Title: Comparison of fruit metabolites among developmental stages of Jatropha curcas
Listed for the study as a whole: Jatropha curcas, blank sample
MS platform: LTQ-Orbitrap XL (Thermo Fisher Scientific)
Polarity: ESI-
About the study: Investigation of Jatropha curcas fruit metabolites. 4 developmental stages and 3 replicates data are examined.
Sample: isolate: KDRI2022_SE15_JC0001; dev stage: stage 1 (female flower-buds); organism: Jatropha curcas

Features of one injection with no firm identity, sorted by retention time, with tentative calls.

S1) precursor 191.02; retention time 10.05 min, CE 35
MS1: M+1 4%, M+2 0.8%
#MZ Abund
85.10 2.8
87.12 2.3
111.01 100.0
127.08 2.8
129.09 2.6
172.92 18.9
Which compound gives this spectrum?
Ion formula probably C6H7O7-.

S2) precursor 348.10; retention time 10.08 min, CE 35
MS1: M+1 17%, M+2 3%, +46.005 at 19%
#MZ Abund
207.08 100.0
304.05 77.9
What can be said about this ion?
Ion formula probably C16H18N3O4S-. This scan alone may not settle the call.

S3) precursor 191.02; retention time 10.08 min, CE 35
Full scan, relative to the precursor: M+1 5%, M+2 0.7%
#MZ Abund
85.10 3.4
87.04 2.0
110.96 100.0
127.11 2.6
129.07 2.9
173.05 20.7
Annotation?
Ion formula probably C6H7O7-. This scan alone may not settle the call.
